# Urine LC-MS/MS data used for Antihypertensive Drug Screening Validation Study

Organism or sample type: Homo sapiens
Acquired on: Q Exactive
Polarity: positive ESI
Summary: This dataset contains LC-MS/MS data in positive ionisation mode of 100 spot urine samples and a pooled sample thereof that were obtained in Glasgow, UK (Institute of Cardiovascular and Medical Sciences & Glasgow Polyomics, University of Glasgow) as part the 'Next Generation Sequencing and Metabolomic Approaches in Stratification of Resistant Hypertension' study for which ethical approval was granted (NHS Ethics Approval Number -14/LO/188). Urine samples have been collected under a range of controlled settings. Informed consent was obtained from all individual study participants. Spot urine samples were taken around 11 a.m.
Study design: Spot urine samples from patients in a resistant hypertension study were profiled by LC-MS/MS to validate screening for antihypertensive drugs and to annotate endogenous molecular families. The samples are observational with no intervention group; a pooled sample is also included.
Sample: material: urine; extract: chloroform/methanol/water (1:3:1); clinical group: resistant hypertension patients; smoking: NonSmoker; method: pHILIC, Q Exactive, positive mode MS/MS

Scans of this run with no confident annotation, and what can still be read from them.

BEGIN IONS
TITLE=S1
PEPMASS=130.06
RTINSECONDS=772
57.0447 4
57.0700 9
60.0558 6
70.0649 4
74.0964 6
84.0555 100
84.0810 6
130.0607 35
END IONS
Fragments with one fitting formula: 84.0555 C3H6N3+. No formula scored well. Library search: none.

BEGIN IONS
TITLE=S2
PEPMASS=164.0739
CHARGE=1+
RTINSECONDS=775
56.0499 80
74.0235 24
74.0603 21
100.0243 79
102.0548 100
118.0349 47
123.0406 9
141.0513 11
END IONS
Fragments with one fitting formula: 102.0548 C4H8NO2+, 74.0603 C3H8NO+, 74.0235 C2H4NO2+, 56.0499 C3H6N+. No formula scored well. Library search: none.

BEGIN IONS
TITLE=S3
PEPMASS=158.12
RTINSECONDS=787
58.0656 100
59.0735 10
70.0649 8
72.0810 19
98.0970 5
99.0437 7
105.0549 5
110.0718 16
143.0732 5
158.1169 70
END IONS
Fragments with one fitting formula: 58.0656 C3H8N+. No formula scored well. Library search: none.

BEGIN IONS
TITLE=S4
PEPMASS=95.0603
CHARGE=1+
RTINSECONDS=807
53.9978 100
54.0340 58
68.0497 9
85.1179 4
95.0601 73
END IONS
Fragments with one fitting formula: 68.0497 C4H6N+, 54.0340 C3H4N+. No formula scored well. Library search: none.

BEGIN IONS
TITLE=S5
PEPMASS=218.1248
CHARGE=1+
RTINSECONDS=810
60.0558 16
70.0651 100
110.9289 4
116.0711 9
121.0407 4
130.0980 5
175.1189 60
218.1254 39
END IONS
Fragments with one fitting formula: 70.0651 C4H8N+. Often a marker: 70.0651 (proline immonium); isomers are possible. No formula scored well. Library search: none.

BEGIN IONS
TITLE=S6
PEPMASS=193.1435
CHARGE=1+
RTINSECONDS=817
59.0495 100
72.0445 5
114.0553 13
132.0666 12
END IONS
Fragments with one fitting formula: 59.0495 C3H7O+. No formula scored well. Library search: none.

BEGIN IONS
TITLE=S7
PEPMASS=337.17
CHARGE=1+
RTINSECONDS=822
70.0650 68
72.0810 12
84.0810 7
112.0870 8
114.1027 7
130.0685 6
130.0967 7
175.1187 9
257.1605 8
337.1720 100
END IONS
Fragments with one fitting formula: 114.1027 C5H12N3+, 112.0870 C5H10N3+, 84.0810 C5H10N+, 72.0810 C4H10N+, 70.0650 C4H8N+. Often a marker: 70.0650 (proline immonium); isomers are possible. No formula scored well. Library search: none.

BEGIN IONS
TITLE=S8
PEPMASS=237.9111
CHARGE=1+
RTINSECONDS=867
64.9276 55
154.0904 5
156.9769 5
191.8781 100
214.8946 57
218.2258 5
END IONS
Reads as inorganic or metal-containing ion.

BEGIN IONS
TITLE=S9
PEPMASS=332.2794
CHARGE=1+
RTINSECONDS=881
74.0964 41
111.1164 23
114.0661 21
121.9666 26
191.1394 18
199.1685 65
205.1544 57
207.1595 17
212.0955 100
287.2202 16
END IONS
Fragments with one fitting formula: 114.0661 C4H8N3O+, 111.1164 C8H15+, 74.0964 C4H12N+. No formula scored well. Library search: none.

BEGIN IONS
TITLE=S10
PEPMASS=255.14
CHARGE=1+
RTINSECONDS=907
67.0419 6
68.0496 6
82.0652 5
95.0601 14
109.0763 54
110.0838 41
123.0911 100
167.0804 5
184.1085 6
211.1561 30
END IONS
No formula scored well. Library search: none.

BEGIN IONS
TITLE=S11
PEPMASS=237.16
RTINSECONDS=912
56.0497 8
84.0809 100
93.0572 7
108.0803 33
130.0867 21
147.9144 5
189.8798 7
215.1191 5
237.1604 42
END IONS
Fragments with one fitting formula: 130.0867 C6H12NO2+, 108.0803 C7H10N+, 84.0809 C5H10N+, 56.0497 C3H6N+. Often a marker: 84.0809 (lysine or pipecolate immonium); isomers are possible. No formula scored well. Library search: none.

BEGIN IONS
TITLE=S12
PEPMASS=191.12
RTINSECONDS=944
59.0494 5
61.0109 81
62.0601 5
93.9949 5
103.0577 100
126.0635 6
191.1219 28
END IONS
Fragments with one fitting formula: 62.0601 C2H8NO+, 59.0494 C3H7O+. No formula scored well. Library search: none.

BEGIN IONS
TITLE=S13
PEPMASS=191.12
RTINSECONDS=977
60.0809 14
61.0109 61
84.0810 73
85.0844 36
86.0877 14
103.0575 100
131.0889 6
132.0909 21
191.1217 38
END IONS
Fragments with one fitting formula: 84.0810 C5H10N+, 60.0809 C3H10N+. Often a marker: 84.0810 (lysine or pipecolate immonium); isomers are possible. No formula scored well. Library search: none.

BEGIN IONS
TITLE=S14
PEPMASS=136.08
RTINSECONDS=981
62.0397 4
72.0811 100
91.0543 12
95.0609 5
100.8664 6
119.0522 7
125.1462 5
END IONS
Fragments with one fitting formula: 72.0811 C4H10N+. No formula scored well. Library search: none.

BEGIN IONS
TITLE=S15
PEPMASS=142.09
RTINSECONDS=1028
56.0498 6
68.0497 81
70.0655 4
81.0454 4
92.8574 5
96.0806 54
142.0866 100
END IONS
No formula scored well. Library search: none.

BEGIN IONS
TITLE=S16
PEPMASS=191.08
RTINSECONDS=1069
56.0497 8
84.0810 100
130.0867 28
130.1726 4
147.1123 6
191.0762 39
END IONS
Fragments with one fitting formula: 130.0867 C6H12NO2+, 84.0810 C5H10N+, 56.0497 C3H6N+. Often a marker: 84.0810 (lysine or pipecolate immonium); isomers are possible. No formula scored well. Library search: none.

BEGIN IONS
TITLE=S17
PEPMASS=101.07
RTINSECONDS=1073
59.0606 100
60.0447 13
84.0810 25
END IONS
Fragments with one fitting formula: 60.0447 C2H6NO+, 59.0606 C2H7N2+. No formula scored well. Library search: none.

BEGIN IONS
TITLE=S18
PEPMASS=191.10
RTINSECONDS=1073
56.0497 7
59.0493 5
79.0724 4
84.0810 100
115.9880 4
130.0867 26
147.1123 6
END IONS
No formula scored well. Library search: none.

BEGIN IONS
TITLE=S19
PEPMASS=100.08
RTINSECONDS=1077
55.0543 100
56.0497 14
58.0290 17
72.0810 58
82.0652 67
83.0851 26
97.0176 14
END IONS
No formula scored well. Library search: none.

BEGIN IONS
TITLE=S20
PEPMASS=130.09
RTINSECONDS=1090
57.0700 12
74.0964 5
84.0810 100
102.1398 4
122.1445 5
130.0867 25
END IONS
No formula scored well. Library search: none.

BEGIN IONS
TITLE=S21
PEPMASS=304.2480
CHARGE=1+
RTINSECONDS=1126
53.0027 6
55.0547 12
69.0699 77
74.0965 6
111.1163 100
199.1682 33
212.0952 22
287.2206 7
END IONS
Fragments with one fitting formula: 111.1163 C8H15+, 74.0965 C4H12N+, 69.0699 C5H9+, 55.0547 C4H7+. No formula scored well. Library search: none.

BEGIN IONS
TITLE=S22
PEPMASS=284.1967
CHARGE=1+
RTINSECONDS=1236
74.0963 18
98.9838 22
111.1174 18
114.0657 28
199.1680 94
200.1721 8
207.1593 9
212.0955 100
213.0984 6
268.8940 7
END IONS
Fragments with one fitting formula: 114.0657 C4H8N3O+, 74.0963 C4H12N+. No formula scored well. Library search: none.

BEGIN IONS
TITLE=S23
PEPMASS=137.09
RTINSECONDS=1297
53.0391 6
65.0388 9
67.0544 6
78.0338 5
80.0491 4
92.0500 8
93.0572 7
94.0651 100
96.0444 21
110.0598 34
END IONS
No formula scored well. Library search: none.

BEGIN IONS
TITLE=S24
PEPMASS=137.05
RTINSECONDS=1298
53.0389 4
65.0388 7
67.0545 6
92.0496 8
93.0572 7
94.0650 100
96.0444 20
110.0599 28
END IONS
No formula scored well. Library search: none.

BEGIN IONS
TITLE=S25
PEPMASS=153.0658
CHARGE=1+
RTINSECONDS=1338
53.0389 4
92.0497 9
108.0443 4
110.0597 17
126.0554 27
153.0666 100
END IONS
Fragments with one fitting formula: 126.0554 C6H8NO2+, 110.0597 C6H8NO+, 108.0443 C6H6NO+, 92.0497 C6H6N+, 53.0389 C4H5+. No formula scored well. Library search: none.

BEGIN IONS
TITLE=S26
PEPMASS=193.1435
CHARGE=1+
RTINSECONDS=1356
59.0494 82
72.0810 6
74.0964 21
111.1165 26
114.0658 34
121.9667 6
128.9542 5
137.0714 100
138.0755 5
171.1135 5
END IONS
Fragments with one fitting formula: 74.0964 C4H12N+, 72.0810 C4H10N+, 59.0494 C3H7O+. No formula scored well. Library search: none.

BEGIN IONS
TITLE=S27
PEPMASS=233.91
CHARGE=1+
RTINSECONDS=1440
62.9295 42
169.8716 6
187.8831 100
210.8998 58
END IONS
Reads as inorganic or metal-containing ion.
